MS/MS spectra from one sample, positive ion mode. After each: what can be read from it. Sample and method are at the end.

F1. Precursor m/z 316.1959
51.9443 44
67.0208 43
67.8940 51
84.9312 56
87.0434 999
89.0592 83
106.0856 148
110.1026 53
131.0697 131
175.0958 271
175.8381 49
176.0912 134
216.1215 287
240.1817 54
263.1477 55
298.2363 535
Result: Low-mass fragments fit 106.0856 C4H12NO2+, 89.0592 C4H9O2+, 87.0434 C4H7O2+. Eluted at 161 s.

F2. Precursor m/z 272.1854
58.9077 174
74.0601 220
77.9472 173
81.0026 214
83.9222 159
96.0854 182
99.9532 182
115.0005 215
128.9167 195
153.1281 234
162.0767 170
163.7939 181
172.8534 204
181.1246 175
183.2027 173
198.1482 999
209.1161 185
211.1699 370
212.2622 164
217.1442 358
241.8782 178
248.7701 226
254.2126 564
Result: Ion formula probably C14H26NO4+. This ion alone may not settle the call. Eluted at 294 s.

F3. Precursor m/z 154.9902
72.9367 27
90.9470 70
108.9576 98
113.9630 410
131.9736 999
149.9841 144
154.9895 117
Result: Reads as inorganic or metal-containing ion. Eluted at 326 s.

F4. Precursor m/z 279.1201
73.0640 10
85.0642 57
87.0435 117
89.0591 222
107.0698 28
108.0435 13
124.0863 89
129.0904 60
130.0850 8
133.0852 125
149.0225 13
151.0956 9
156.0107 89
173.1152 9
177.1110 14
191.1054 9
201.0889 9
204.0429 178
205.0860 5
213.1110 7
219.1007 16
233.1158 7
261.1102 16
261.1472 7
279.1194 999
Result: Low-mass fragments fit 133.0852 C6H13O3+, 129.0904 C7H13O2+, 124.0863 C6H10N3+, 108.0435 C6H6NO+, 107.0698 C4H11O3+, 89.0591 C4H9O2+, 87.0435 C4H7O2+, 85.0642 C5H9O+. Possible markers: 133.0852 (polyethylene glycol unit), 89.0591 (polyethylene glycol unit). Eluted at 257 s.

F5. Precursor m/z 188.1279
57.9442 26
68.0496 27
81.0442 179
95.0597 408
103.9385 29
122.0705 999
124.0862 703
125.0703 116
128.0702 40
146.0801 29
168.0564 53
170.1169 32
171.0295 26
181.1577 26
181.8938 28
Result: Unknown. Eluted at 225 s.

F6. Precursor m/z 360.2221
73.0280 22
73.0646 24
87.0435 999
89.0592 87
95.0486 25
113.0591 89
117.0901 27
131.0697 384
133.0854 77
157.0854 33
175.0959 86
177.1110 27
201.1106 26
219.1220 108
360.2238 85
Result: Ion formula probably C14H34NO9+. This ion alone may not settle the call. Eluted at 174 s.
Peak formulas, by exact mass: 87.0435: C4H7O2+; 89.0592: C4H9O2+; 113.0591: C6H9O2+; 131.0697: C6H11O3+; 133.0854: C6H13O3+; 175.0959: C8H15O4+; 360.2238: C14H34NO9+ (precursor)

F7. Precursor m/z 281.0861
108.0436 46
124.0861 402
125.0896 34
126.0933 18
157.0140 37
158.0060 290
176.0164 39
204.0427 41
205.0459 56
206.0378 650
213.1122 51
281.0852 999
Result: Low-mass fragments fit 124.0861 C6H10N3+, 108.0436 C6H6NO+. Eluted at 226 s.

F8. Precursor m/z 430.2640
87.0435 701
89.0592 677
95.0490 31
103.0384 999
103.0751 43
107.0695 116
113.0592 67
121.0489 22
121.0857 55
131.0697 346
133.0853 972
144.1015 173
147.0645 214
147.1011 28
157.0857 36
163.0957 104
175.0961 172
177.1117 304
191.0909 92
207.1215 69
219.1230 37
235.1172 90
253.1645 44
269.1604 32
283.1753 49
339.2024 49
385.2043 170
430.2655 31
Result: [M+NH4]+ of C18H36O10; best candidate, uncertain: CCOC(=O)COCCOCCOCCOCCOCCOCCOCCO. Likely class: Carboxylic acids and derivatives. Eluted at 201 s.
Candidates for C18H36O10 [M+NH4]+, with the chance of each: CCOC(=O)COCCOCCOCCOCCOCCOCCOCCO: 0.68; COC(=O)CCOCCOCCOCCOCCOCCOCCOCCO: 0.05; none of these: 0.27
Peak formulas, by exact mass: 87.0435: C4H7O2+; 89.0592: C4H9O2+; 103.0384: C4H7O3+; 103.0751: C5H11O2+; 107.0695: C4H11O3+; 113.0592: C6H9O2+; 121.0857: C5H13O3+; 131.0697: C6H11O3+; 133.0853: C6H13O3+; 147.0645: C6H11O4+; 163.0957: C7H15O4+; 175.0961: C8H15O4+; 177.1117: C8H17O4+; 191.0909: C8H15O5+; 207.1215: C9H19O5+; 235.1172: C10H19O6+; 385.2043: C16H33O10+ (C2H7N lost); 430.2655: C18H40NO10+ (precursor)

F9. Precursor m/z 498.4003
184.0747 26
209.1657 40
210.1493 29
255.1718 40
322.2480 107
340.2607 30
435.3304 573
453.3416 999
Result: Losses from the precursor: C2H7N to 453.3416. Eluted at 242 s.

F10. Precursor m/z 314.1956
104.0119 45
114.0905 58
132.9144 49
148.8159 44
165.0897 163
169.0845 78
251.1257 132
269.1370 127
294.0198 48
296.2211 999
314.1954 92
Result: Losses from the precursor: C2H7N to 269.1370. Low-mass fragments fit 114.0905 C6H12NO+. Eluted at 276 s.

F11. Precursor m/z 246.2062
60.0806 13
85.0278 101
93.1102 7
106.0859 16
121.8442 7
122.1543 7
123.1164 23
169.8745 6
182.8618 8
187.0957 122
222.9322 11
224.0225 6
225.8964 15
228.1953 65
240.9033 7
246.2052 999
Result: Losses from the precursor: H2O to 228.1953. Low-mass fragments fit 106.0859 C4H12NO2+, 60.0806 C3H10N+. Eluted at 165 s.

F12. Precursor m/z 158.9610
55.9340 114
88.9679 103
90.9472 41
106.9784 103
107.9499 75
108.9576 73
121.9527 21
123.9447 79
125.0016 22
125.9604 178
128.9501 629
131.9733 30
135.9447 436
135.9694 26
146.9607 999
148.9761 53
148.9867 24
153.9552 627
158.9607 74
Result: Reads as inorganic or metal-containing ion. Eluted at 62 s.

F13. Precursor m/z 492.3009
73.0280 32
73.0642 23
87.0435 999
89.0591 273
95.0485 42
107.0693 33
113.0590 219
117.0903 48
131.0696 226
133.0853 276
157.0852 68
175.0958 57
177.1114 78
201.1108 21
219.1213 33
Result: Tentatively OCCOCCOCCOCCOCCOOCCOCCOCCOCCOCCO or a related isomer (C20H42O12, [M+NH4]+). Likely class: Organooxygen compounds. Eluted at 218 s.
Candidates for C20H42O12 [M+NH4]+, with the chance of each: OCCOCCOCCOCCOCCOOCCOCCOCCOCCOCCO: 0.20; none of these: 0.80
Peak formulas, by exact mass: 87.0435: C4H7O2+; 89.0591: C4H9O2+; 95.0485: C6H7O+; 113.0590: C6H9O2+; 117.0903: C6H13O2+; 131.0696: C6H11O3+; 133.0853: C6H13O3+; 157.0852: C8H13O3+; 175.0958: C8H15O4+; 177.1114: C8H17O4+

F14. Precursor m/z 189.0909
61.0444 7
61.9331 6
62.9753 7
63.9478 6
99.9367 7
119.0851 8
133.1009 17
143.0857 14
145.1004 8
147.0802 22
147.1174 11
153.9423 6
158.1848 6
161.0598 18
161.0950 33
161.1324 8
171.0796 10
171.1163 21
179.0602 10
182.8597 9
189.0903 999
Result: Ion formula probably C12H13O2+. Eluted at 317 s.
Candidates for C12H12O2 [M+H]+, with the chance of each: 11-methyltricyclo[6.3.0.01,5]undeca-3,8-diene-2,10-dione, CC1C(=O)C=C2CCC3C=CC(=O)C231: 0.14; CC1=CC2CC3C=CC(=O)C3C2C1=O: 0.04; none of these: 0.82
Peak formulas, by exact mass: 119.0851: C9H11+ (C3H2O2 lost); 133.1009: C10H13+ (C2O2 lost); 143.0857: C11H11+ (CH2O2 lost); 145.1004: C11H13+ (CO2 lost); 147.0802: C10H11O+ (C2H2O lost); 161.0598: C10H9O2+ (C2H4 lost); 161.0950: C11H13O+ (CO lost); 171.0796: C12H11O+ (H2O lost); 189.0903: C12H13O2+ (precursor)

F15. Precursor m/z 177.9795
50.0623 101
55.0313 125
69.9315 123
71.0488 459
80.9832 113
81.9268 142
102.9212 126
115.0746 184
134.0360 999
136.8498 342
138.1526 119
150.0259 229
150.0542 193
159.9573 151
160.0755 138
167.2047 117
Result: Unknown. Eluted at 52 s.

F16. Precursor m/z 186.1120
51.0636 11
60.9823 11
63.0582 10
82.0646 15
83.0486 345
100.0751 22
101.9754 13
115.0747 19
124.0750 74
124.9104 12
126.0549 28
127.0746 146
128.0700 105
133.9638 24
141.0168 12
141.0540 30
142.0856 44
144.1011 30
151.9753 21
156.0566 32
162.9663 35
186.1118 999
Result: Ion C9H16NO3+, likely [M+H]+ of C9H15NO3; structure open. Eluted at 54 s.
Candidates for C9H15NO3 [M+H]+, with the chance of each: 1-(1,4-dioxa-8-azaspiro[4.5]decan-8-yl)ethanone, CC(=O)N1CCC2(CC1)OCCO2: 0.50; none of these: 0.50
Peak formulas, by exact mass: 82.0646: C5H8N+; 83.0486: C5H7O+; 100.0751: C5H10NO+ (C4H6O2 lost); 115.0747: C6H11O2+ (C3H5NO lost); 124.0750: C7H10NO+ (C2H6O2 lost); 126.0549: C6H8NO2+ (C3H8O lost); 127.0746: C7H11O2+ (C2H5NO lost); 128.0700: C6H10NO2+ (C3H6O lost); 141.0540: C7H9O3+ (C2H7N lost); 142.0856: C7H12NO2+ (C2H4O lost); 144.1011: C7H14NO2+ (C2H2O lost); 186.1118: C9H16NO3+ (precursor)

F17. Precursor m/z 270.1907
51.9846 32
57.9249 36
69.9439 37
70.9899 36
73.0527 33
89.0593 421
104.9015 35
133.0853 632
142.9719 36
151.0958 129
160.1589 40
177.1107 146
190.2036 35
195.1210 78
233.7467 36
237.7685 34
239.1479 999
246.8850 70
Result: [M+NH4]+ of C11H24O6; best candidate, uncertain: 2,5,8,11,14-Pentaoxahexadecan-16-ol, COCCOCCOCCOCCOCCO. Likely class: Organooxygen compounds. Eluted at 148 s.
Candidates for C11H24O6 [M+NH4]+, with the chance of each: 2,5,8,11,14-Pentaoxahexadecan-16-ol, COCCOCCOCCOCCOCCO: 0.59; none of these: 0.41
Peak formulas, by exact mass: 89.0593: C4H9O2+; 133.0853: C6H13O3+; 151.0958: C6H15O4+; 177.1107: C8H17O4+ (C3H11NO2 lost); 195.1210: C8H19O5+ (C3H9NO lost); 239.1479: C10H23O6+ (CH5N lost)

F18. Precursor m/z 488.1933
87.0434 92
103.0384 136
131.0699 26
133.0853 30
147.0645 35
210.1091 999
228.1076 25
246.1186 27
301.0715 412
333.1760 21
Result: Low-mass fragments fit 103.0384 C4H7O3+, 87.0434 C4H7O2+. Eluted at 225 s.

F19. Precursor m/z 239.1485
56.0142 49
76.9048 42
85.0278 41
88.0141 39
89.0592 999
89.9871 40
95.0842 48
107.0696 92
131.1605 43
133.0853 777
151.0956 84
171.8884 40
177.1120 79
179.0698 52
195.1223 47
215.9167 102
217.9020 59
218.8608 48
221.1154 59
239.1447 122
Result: Likely pentaethylene glycol, OCCOCCOCCOCCOCCO or a close isomer (C10H22O6, [M+H]+). Likely class: Organooxygen compounds. Eluted at 78 s.
Candidates for C10H22O6 [M+H]+, with the chance of each: pentaethylene glycol, OCCOCCOCCOCCOCCO: 0.44; none of these: 0.56
Peak formulas, by exact mass: 85.0278: C4H5O2+; 89.0592: C4H9O2+; 95.0842: C7H11+; 107.0696: C4H11O3+; 133.0853: C6H13O3+; 151.0956: C6H15O4+ (C4H8O2 lost); 177.1120: C8H17O4+ (C2H6O2 lost); 195.1223: C8H19O5+ (C2H4O lost)

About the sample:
MS platform: LTQ Orbitrap Elite
Run type: blank
Method: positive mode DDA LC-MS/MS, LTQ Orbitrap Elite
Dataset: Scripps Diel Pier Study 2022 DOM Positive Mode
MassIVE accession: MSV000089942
